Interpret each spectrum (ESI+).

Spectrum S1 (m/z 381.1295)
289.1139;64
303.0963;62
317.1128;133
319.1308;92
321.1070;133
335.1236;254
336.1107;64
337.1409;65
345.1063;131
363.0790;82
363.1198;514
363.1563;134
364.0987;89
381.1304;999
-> Likely metal adduct ion. (p = 0.64). tR 1.4 min.

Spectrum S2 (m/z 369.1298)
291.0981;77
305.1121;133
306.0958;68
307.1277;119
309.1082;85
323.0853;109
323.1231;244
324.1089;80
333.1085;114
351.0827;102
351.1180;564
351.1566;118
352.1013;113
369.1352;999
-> Formula candidates: C17H25N2O3S2+ (score 0.09, explains 62%). Neutral losses: H2O to 351.1180, 2 H2O to 333.1085, CH2O2 to 323.1231, CH2O2 + H2O to 305.1121. tR 1.3 min.

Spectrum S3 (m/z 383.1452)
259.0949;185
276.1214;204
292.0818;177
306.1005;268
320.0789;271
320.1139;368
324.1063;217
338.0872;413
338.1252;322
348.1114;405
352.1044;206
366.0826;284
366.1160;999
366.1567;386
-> Best ion formula, uncertain: C20H24NaO6+. A better scan would help confirm this. Much of the strong signal is not assigned to this ion. tR 1.2 min.

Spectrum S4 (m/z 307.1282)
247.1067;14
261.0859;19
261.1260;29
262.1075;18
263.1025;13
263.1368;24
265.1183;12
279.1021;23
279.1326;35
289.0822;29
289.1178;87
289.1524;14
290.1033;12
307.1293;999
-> Neutral losses: H2O to 289.1178, CO to 279.1326, CO2 to 263.1368, C2H6O to 261.0859. tR 1.3 min.

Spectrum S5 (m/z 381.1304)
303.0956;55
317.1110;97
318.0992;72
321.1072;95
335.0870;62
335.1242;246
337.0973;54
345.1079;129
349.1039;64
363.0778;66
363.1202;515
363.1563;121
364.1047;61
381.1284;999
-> Likely metal adduct ion. (p = 0.64). tR 1.2 min.

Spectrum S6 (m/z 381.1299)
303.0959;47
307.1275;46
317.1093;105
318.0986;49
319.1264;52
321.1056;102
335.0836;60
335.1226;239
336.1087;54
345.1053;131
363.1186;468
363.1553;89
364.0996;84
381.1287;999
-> Likely metal adduct ion. (p = 0.64). tR 1.4 min.

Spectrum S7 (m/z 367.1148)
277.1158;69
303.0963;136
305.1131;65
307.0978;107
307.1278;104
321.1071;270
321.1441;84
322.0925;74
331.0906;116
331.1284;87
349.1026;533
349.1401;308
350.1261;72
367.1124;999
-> Neutral losses: H2O to 349.1026, CH3NO to 322.0925. tR 1.3 min.

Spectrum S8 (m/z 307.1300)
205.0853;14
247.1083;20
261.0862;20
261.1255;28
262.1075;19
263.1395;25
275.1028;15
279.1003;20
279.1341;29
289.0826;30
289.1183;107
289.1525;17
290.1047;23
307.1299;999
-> Formula candidates: C13H24O6P+ (score 0.34, explains 44%). Neutral losses: H2O to 289.1183, CO to 279.1341, CO2 to 263.1395, C2H4O2 to 247.1083. tR 1.3 min.

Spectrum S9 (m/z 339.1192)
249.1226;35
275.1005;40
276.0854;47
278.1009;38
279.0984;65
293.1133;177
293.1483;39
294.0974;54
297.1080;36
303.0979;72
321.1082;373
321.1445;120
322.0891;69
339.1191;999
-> Neutral losses: H2O to 321.1082, 2 H2O to 303.0979, CH2O2 to 293.1133, C2H4O2 to 279.0984. tR 1.4 min.

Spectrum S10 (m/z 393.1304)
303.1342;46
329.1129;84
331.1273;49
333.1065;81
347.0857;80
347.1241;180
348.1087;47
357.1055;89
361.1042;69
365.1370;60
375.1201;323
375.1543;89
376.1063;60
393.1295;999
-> Neutral losses: H2O to 375.1201, CH4O to 361.1042, CH2O2 to 347.1241, CH2O2 + H2O to 329.1129. tR 1.2 min.

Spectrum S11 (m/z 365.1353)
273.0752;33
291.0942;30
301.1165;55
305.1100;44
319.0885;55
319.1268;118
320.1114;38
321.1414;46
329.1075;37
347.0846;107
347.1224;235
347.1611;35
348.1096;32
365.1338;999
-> Best ion formula, uncertain: C20H22NaO5+. This ion alone may not settle the call. tR 1.2 min.

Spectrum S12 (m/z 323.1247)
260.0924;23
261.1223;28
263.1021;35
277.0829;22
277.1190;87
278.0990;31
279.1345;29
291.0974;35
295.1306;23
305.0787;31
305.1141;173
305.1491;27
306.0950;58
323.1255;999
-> Neutral losses: H2O to 305.1141, CH4O to 291.0974, CH2O2 to 277.1190, C2H4O2 to 263.1021. tR 1.3 min.

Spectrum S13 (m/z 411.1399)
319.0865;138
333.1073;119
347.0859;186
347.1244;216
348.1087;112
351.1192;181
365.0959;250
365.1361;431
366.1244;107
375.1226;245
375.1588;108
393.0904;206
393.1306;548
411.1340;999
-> Neutral losses: C2H4O2 to 351.1192, CH2O2 + H2O to 347.1244. tR 1.2 min.

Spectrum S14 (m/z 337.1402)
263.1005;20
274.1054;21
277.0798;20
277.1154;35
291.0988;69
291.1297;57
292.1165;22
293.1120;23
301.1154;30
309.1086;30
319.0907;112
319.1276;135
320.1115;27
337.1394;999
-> Neutral losses: C2H4 to 309.1086, C2H6O to 291.0988. tR 1.3 min.

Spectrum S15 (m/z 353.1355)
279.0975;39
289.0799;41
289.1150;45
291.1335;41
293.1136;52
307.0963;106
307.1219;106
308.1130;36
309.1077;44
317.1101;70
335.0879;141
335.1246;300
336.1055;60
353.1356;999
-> Neutral losses: H2O to 335.1246, CH3NO to 308.1130, C2H4O2 to 293.1136. tR 1.2 min.

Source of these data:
Source given for the study: environmental samples
Instrument: Q Exactive
Run details: setting: California Current Ecosystem, deep water (>500 m); material: deep seawater dissolved organic matter
Title: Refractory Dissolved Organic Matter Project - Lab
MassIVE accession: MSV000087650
